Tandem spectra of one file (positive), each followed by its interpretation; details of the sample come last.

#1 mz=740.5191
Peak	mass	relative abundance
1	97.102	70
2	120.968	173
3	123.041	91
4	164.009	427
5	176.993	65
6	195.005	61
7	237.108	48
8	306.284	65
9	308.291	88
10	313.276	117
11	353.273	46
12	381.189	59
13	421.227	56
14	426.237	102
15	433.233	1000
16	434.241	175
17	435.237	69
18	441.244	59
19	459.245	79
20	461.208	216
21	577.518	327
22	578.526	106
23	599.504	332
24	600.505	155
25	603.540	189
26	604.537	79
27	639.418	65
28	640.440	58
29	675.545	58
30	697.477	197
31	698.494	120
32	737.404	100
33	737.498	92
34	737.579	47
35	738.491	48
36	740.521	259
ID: Ion formula probably C39H76NNaO8P+. Likely class: Glycerophospholipids. Confidence 0.59. Observed at 11.4 min.
Peak assignments: 740.521: precursor; 697.477: C37H71NaO8P+; 433.233: C19H39NaO7P+; 426.237: C20H38NNaO5P+; 313.276: C22H35N+•; 308.291: C18H39NNaO+; 176.993: C3H7NaO5P+; 164.009: C2H8NNaO4P+; 123.041: C5H8NaO2+; 120.968: C2H2O4P+; 97.102: C7H13+

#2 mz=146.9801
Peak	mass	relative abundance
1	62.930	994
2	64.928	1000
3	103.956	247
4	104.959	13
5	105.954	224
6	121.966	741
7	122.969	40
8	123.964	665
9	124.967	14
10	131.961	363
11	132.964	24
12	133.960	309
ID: Likely inorganic or metal-containing ion. Confidence 0.80. Observed at 11.3 min.

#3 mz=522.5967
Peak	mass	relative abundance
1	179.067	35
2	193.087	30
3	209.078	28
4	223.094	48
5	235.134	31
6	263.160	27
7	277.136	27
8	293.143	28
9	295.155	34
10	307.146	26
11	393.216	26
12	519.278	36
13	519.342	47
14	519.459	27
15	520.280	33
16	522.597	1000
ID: Ion formula probably C36H76N+. A better scan would help confirm this. Observed at 11.5 min.

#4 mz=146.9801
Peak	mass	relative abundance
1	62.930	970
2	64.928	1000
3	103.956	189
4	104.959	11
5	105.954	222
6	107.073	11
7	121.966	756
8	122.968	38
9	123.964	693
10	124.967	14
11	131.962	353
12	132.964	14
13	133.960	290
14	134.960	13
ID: Likely inorganic or metal-containing ion. Confidence 0.80. Observed at 11.9 min.

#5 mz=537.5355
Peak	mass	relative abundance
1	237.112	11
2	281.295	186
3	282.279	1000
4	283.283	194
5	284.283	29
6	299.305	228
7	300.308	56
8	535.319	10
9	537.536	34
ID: [M+H]+ of C34H68N2O2; a weak lead is N-[2-(hexadecanoylamino)ethyl]hexadecanamide, CCCCCCCCCCCCCCCC(=O)NCCNC(=O)CCCCCCCCCCCCCCC or something close to it. Likely class: Fatty Acyls. Confidence 0.68. Observed at 12.1 min.
Candidates for C34H68N2O2 [M+H]+, with the chance of each: N-[2-(hexadecanoylamino)ethyl]hexadecanamide, CCCCCCCCCCCCCCCC(=O)NCCNC(=O)CCCCCCCCCCCCCCC: 0.68; something else: 0.32
Peak assignments: 537.536: precursor; 299.305: C18H39N2O+; 282.279: C18H36NO+; 281.295: C18H37N2+

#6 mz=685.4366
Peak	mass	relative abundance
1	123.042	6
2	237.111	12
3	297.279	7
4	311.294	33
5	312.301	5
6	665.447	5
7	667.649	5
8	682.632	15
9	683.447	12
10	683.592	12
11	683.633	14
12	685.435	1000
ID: The ion is C42H63NaO4P+. Another ion of the same compound would help confirm this. Observed at 11.9 min.

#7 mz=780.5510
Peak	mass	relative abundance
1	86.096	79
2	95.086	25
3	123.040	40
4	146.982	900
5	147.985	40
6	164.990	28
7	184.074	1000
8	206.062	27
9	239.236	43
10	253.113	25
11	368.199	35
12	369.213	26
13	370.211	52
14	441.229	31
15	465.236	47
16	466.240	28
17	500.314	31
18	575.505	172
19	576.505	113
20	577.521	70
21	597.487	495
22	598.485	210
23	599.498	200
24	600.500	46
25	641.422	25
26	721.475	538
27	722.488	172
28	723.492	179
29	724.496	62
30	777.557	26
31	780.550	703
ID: Ion formula probably C42H80NNaO8P+. Likely class: Glycerophospholipids. Confidence 0.62. Observed at 11.8 min.
Peak assignments: 780.550: precursor; 723.492: C39H73NaO8P+; 722.488: C39H72NaO8P+•; 577.521: C37H69O4+; 575.505: C37H67O4+; 370.211: C17H34NNaO4P+; 146.982: C2H5NaO4P+; 86.096: C5H12N+

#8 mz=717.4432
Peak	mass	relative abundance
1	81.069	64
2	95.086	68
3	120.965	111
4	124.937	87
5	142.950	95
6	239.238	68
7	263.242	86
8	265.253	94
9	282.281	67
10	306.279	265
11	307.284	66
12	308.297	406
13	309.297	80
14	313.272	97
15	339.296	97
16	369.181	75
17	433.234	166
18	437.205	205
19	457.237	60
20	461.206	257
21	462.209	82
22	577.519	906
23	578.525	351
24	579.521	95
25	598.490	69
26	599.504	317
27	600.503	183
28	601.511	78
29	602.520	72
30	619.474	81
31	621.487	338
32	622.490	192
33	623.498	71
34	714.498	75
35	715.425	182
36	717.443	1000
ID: No confident formula. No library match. Observed at 11.6 min.

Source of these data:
Acquired on: maXis
Run details: blank or medium control
Study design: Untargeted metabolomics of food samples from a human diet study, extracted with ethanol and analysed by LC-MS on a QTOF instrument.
Extract: ethanol
Method: C18 RP-UPLC, Bruker maXis Impact QTOF
Material: food
Dataset: ONR - Human Diet - QTOF
